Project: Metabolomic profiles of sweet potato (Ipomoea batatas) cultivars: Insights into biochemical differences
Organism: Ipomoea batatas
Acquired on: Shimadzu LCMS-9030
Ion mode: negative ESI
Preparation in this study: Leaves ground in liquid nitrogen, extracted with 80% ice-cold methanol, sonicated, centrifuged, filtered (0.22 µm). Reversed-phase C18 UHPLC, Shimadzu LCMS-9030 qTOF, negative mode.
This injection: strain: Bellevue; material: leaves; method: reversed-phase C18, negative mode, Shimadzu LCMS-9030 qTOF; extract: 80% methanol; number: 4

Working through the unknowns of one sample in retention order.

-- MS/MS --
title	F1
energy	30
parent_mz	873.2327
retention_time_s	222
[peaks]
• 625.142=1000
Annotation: Ion formula probably C37H45O24-. Estimated probability 0.60.
Fragment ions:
- 625.142: C27H29O17-

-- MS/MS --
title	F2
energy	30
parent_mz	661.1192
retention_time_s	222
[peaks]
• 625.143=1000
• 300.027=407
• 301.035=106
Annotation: Likely Quercetin 3-O-sophoroside, O=c1c(OC2OC(CO)C(O)C(O)C2OC2OC(CO)C(O)C(O)C2O)c(-c2ccc(O)c(O)c2)oc2cc(O)cc(O)c12 or a close isomer (C27H30O17, [M+Cl]-). Likely class: Flavonoids. Estimated probability 0.90.
Fragment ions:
- 300.027: C15H8O7-•
- 301.035: C15H9O7-
- 625.143: C27H29O17-
Structure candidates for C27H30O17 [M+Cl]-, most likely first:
- Quercetin 3-O-sophoroside, O=c1c(OC2OC(CO)C(O)C(O)C2OC2OC(CO)C(O)C(O)C2O)c(-c2ccc(O)c(O)c2)oc2cc(O)cc(O)c12 0.20
- something else 0.80

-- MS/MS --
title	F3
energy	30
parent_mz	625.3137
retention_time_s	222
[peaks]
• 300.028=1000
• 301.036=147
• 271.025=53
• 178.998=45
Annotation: Candidate ion formulas, none certain: C34H45N2O9- 0.34. The spectrum may be mixed.
